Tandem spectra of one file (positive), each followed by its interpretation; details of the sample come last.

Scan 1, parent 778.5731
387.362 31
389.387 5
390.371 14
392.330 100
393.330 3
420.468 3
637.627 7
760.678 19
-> Ion formula C45H81NO7P+; adduct and structure open. Class: Glycerophospholipids. This scan alone may not settle the call. Confidence 0.97. Retention time: 3557 s.

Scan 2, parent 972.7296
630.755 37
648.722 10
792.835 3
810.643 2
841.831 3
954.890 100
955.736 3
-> Ion formula C54H102NO13+; adduct and structure open. This scan alone may not settle the call. Much of the strong signal is not assigned to this ion. Retention time: 3566 s.

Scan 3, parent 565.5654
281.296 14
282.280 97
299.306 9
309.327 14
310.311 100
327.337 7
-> Peaks explained: 310.311 C20H40NO+, 282.280 C18H36NO+, 281.296 C18H37N2+. Likely N-[2-(hexadecanoylamino)ethyl]octadecanamide, CCCCCCCCCCCCCCCCCC(=O)NCCNC(=O)CCCCCCCCCCCCCCC or a close isomer (C36H72N2O2, [M+H]+). Class: Fatty Acyls. Confidence 0.73. Retention time: 3582 s.
Structure candidates for C36H72N2O2 [M+H]+, most likely first: N-[2-(hexadecanoylamino)ethyl]octadecanamide, CCCCCCCCCCCCCCCCCC(=O)NCCNC(=O)CCCCCCCCCCCCCCC 73%; something else 27%

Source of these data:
Organism or sample type: Mus musculus; MERS coronavirus
MS platform: LTQ Orbitrap Velos
Material: lung
Treatment: icMERS-CoV MA1 infection, 5x10^6 pfu
Method: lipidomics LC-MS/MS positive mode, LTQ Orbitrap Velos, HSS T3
Dose: 5x10^6 pfu
Strain: C57BL/6J-hDPP4
Time: day 7
Project: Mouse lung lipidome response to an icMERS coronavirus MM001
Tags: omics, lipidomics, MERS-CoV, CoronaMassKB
